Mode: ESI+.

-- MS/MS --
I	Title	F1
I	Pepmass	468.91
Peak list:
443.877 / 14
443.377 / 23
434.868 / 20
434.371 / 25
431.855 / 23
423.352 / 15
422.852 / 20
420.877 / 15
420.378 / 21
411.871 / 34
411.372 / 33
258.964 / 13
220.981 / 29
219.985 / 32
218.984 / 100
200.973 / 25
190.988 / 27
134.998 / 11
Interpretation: Reads as inorganic or metal-containing ion. Confidence 0.80. RT = 0.6 min

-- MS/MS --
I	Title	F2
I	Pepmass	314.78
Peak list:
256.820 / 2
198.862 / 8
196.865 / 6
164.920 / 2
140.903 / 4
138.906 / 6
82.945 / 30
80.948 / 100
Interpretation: Reads as inorganic or metal-containing ion. Confidence 0.80. RT = 0.6 min

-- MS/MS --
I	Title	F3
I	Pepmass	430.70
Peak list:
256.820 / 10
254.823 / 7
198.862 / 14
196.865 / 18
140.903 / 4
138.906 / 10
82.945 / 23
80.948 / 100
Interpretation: Reads as inorganic or metal-containing ion. Confidence 0.80. RT = 0.8 min

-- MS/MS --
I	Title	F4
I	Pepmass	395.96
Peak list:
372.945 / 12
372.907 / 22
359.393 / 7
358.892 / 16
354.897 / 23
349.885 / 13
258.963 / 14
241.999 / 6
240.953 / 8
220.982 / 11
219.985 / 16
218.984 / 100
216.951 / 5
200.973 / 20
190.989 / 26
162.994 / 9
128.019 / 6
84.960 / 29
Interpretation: Reads as inorganic or metal-containing ion. Confidence 0.80. RT = 0.6 min

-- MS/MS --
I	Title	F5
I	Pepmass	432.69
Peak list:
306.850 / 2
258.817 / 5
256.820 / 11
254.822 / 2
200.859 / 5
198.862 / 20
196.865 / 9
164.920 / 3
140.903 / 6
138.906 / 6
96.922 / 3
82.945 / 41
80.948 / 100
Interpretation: Reads as inorganic or metal-containing ion. Confidence 0.80. RT = 0.8 min

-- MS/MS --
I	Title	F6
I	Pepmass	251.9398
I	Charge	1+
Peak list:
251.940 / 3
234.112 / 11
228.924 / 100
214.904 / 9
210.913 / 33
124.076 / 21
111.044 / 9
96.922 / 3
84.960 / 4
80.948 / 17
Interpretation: Reads as inorganic or metal-containing ion. Confidence 0.80. RT = 0.7 min

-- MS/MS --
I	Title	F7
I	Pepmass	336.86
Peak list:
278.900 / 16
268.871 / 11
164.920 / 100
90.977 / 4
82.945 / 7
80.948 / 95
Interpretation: Reads as inorganic or metal-containing ion. Confidence 0.80. RT = 0.7 min

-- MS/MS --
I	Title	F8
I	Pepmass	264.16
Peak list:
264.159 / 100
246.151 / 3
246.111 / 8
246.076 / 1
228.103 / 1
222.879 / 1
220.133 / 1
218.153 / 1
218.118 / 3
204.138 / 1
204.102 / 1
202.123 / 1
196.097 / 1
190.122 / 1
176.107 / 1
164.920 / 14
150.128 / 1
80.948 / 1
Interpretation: Low-mass fragments fit 150.128 C10H16N+. RT = 0.7 min
